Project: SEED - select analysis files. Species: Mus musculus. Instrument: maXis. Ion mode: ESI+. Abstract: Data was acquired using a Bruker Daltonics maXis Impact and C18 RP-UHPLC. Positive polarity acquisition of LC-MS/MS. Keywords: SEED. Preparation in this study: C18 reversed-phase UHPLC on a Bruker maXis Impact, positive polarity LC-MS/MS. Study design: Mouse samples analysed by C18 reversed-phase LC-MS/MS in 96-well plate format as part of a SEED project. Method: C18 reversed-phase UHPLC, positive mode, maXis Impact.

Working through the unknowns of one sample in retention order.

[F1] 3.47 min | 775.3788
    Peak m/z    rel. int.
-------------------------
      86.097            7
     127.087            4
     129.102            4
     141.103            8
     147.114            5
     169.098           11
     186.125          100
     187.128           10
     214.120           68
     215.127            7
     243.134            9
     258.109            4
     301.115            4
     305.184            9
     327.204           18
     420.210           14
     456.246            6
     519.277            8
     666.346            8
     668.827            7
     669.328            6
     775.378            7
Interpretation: Fragments with one fitting formula: 141.103 C7H13N2O+, 86.097 C5H12N+. Formula: undetermined. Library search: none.

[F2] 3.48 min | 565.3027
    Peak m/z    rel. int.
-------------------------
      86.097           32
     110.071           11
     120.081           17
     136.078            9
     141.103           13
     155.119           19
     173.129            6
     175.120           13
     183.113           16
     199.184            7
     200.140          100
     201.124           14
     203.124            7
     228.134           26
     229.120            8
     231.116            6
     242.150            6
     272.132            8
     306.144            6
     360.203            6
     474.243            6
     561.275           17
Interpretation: Fragments with one fitting formula: 155.119 C8H15N2O+, 120.081 C8H10N+, 86.097 C5H12N+. Formula: undetermined. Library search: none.

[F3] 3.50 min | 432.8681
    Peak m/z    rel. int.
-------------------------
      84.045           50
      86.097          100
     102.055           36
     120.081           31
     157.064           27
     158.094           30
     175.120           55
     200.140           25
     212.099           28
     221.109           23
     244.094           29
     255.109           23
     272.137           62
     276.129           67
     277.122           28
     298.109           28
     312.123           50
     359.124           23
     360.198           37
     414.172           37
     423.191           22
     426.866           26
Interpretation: Fragments with one fitting formula: 120.081 C8H10N+, 102.055 C4H8NO2+, 86.097 C5H12N+, 84.045 C4H6NO+. Formula: undetermined. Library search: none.

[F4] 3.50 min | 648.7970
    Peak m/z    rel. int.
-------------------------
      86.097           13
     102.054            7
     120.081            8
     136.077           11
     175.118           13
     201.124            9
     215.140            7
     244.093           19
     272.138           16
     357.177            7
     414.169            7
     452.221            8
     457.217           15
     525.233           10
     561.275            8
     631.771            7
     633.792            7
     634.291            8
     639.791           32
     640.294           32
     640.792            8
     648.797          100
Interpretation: Mass differences fit NH3 to 631.771. Fragments with one fitting formula: 136.077 C8H10NO+, 120.081 C8H10N+, 86.097 C5H12N+. Formula: undetermined. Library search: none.

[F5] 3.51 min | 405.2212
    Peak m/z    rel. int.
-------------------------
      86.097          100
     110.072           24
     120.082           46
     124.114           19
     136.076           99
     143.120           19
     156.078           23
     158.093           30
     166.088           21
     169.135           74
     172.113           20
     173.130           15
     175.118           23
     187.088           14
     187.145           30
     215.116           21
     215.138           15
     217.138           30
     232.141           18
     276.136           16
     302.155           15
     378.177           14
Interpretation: Fragments with one fitting formula: 172.113 C12H14N+, 143.120 C7H15N2O+, 120.082 C8H10N+, 110.072 C5H8N3+, 86.097 C5H12N+. Formula: undetermined. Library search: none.

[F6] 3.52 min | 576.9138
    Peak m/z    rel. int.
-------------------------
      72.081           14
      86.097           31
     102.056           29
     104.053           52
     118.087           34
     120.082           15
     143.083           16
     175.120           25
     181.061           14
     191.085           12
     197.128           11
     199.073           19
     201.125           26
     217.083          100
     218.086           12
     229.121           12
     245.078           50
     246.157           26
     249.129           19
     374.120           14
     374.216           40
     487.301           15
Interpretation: Fragments with one fitting formula: 120.082 C8H10N+, 118.087 C5H12NO2+, 102.056 C4H8NO2+, 86.097 C5H12N+, 72.081 C4H10N+. Formula: undetermined. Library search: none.

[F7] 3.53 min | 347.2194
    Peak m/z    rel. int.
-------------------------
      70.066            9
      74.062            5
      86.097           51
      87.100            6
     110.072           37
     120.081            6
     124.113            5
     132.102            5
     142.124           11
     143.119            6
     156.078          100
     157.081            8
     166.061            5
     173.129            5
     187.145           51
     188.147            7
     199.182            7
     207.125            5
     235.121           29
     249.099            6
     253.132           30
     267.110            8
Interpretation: Fragments with one fitting formula: 143.119 C7H15N2O+, 142.124 C8H16NO+, 120.081 C8H10N+, 86.097 C5H12N+, 70.066 C4H8N+. Tentative formulas, best first: C16H31N2O6+ (score 0.32, explains 69%). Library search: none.

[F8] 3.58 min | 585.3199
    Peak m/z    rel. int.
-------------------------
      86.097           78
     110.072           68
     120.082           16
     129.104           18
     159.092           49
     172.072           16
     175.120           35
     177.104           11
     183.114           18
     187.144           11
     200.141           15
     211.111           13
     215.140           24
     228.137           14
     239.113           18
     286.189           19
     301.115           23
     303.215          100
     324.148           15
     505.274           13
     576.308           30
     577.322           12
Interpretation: Fragments with one fitting formula: 172.072 C6H10N3O3+, 159.092 C10H11N2+, 129.104 C6H13N2O+, 120.082 C8H10N+, 86.097 C5H12N+. Formula: undetermined. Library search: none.

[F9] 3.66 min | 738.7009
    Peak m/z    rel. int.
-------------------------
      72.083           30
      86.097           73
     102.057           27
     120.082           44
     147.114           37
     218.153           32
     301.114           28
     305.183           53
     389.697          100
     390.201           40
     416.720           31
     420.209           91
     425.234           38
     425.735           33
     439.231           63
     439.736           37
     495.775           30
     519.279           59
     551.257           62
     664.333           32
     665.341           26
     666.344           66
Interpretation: Fragments with one fitting formula: 120.082 C8H10N+, 86.097 C5H12N+. Formula: undetermined. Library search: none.

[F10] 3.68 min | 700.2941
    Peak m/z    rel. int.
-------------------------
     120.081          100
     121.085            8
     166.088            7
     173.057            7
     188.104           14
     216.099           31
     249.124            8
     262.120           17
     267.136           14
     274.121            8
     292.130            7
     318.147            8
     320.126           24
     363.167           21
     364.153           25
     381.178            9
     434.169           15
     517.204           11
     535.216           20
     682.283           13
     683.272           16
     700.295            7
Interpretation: Mass differences fit NH3 to 683.272, H2O to 682.283. Tentative formulas, best first: C31H46N3O15+ (score 0.56, explains 100%); C35H46N3O10S+ (score 0.10, explains 100%). Top candidate: [M+H]+ of C31H45N3O15. Under C31H46N3O15+: assigned ions: 683.272 C31H43N2O15+, 682.283 C31H44N3O14+, 535.216 C22H35N2O13+, 517.204 C22H33N2O12+, 434.169 C18H28NO11+, 381.178 C16H29O10+, 364.153 C17H22N3O6+, 363.167 C16H27O9+, 320.126 C15H18N3O5+, 318.147 C16H20N3O4+, 292.130 C14H18N3O4+, 274.121 C14H16N3O3+, 267.136 C13H19N2O4+, 262.120 C13H16N3O3+, 249.124 C13H17N2O3+, 216.099 C8H14N3O4+, 188.104 C7H14N3O3+, 173.057 C6H9N2O4+, 166.088 C9H12NO2+, 120.081 C8H10N+. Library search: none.

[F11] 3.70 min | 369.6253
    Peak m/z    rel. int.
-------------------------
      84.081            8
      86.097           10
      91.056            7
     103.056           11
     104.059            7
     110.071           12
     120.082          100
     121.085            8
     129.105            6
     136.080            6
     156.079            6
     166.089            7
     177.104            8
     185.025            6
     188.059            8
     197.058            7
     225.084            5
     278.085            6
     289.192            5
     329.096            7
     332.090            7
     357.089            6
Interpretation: Fragments with one fitting formula: 120.082 C8H10N+, 110.071 C5H8N3+, 91.056 C7H7+, 86.097 C5H12N+, 84.081 C5H10N+. Formula: undetermined. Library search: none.

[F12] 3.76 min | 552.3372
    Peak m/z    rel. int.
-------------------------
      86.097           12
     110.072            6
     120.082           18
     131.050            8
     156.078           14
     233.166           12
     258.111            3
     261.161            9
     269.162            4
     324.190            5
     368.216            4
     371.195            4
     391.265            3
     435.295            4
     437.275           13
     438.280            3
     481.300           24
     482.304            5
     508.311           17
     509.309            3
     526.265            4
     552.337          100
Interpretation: Likely formula C25H47N5O7 ([M+Na]+, ion C25H47N5NaO7+). This ion alone may not settle the call.
Peaks:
86.097 = C5H12N+
110.072 = C5H8N3+
120.082 = C8H10N+
131.050 = C9H7O+
156.078 = C6H10N3O2+
233.166 = C14H21N2O+
261.161 = C15H21N2O2+
371.195 = C16H27N4O6+
435.295 = C21H40N4NaO4+
437.275 = C20H38N4NaO5+
481.300 = C22H42N4NaO6+ (loss of C3H5NO)
508.311 = C23H43N5NaO6+ (loss of C2H4O)
509.309 = C24H44N3NaO7+•
552.337 = C25H47N5NaO7+ (precursor)

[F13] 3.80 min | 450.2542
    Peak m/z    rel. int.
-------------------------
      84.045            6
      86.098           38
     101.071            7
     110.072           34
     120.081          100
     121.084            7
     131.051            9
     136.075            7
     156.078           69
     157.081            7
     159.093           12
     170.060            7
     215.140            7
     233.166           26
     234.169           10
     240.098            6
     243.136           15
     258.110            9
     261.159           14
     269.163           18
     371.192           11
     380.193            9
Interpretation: Fragments with one fitting formula: 120.081 C8H10N+, 101.071 C4H9N2O+, 86.098 C5H12N+, 84.045 C4H6NO+. Formula: undetermined. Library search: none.

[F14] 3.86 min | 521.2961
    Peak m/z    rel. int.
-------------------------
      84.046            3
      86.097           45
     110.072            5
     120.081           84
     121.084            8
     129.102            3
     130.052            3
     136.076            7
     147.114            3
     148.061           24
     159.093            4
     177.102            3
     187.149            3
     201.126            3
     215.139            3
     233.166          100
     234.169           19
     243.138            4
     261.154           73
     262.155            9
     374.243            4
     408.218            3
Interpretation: Tentative composition C26H41N4O7+. A better scan would help confirm this.
Peaks:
86.097 = C5H12N+
110.072 = C5H8N3+
120.081 = C8H10N+
136.076 = C8H10NO+
148.061 = C5H10NO4+
233.166 = C14H21N2O+
261.154 = C19H19N+•

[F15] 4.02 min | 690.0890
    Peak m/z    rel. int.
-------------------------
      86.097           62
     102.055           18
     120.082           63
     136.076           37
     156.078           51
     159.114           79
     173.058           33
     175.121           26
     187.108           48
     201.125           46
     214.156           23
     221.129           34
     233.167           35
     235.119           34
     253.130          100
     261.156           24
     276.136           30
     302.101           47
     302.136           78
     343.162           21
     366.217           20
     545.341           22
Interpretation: Fragments with one fitting formula: 120.082 C8H10N+, 102.055 C4H8NO2+, 86.097 C5H12N+. Formula: undetermined. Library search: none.

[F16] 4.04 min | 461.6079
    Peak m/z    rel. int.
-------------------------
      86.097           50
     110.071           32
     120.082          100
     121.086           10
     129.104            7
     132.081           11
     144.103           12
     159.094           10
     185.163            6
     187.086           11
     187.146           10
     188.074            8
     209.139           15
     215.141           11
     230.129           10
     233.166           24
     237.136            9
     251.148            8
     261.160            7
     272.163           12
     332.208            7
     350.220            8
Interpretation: Fragments with one fitting formula: 132.081 C9H10N+, 129.104 C6H13N2O+, 120.082 C8H10N+, 110.071 C5H8N3+, 86.097 C5H12N+. Formula: undetermined. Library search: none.

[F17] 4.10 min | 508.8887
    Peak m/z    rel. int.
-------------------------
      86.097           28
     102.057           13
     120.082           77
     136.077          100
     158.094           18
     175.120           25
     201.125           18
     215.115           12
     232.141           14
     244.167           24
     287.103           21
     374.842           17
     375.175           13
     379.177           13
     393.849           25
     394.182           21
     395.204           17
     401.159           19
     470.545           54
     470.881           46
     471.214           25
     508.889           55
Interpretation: Fragments with one fitting formula: 136.077 C8H10NO+, 120.082 C8H10N+, 102.057 C4H8NO2+, 86.097 C5H12N+. Formula: undetermined. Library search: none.

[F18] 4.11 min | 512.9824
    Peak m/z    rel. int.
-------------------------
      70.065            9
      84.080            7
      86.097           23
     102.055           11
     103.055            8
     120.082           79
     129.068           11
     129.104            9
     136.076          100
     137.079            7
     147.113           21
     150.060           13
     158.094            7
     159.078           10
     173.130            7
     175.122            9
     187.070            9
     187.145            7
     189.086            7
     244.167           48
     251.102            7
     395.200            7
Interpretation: Fragments with one fitting formula: 147.113 C6H15N2O2+, 129.104 C6H13N2O+, 120.082 C8H10N+, 103.055 C8H7+, 102.055 C4H8NO2+, 86.097 C5H12N+, 70.065 C4H8N+. Formula: undetermined. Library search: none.

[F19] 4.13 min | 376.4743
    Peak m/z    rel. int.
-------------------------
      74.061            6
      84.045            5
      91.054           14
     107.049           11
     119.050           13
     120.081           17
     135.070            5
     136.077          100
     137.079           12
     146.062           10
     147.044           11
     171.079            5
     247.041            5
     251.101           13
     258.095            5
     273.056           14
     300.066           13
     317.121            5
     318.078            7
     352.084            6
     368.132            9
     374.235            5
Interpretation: Fragments with one fitting formula: 136.077 C8H10NO+, 120.081 C8H10N+, 84.045 C4H6NO+, 74.061 C3H8NO+. Formula: undetermined. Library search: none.

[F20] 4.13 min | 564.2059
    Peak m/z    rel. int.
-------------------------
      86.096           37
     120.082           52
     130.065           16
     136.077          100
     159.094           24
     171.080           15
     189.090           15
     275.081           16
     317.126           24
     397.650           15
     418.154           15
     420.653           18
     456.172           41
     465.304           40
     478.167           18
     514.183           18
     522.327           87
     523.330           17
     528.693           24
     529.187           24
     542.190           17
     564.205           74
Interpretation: Fragments with one fitting formula: 136.077 C8H10NO+, 120.082 C8H10N+, 86.096 C5H12N+. Formula: undetermined. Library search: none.

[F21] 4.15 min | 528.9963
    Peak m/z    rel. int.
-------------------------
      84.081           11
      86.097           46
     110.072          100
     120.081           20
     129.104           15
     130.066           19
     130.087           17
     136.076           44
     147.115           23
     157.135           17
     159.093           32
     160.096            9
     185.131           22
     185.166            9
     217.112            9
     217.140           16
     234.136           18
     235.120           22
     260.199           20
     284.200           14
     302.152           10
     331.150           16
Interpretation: Fragments with one fitting formula: 130.066 C9H8N+, 129.104 C6H13N2O+, 120.081 C8H10N+, 86.097 C5H12N+, 84.081 C5H10N+. Formula: undetermined. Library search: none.

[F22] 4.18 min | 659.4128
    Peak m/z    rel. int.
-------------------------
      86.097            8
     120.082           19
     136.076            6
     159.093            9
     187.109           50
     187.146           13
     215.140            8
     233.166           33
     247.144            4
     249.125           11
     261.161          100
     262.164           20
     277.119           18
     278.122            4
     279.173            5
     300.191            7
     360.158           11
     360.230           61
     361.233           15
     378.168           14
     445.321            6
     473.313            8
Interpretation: Likely formula C34H54N6O7 ([M+H]+, ion C34H55N6O7+). Likely class: Polypeptides. A better scan would help confirm this.
Peaks:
86.097 = C5H12N+
120.082 = C8H10N+
136.076 = C8H10NO+
159.093 = C10H11N2+
187.109 = C8H15N2O3+
187.146 = C9H19N2O2+
215.140 = C10H19N2O3+
233.166 = C14H21N2O+
249.125 = C13H17N2O3+
261.161 = C15H21N2O2+
279.173 = C15H23N2O3+
360.158 = C18H22N3O5+
360.230 = C20H30N3O3+
378.168 = C18H24N3O6+
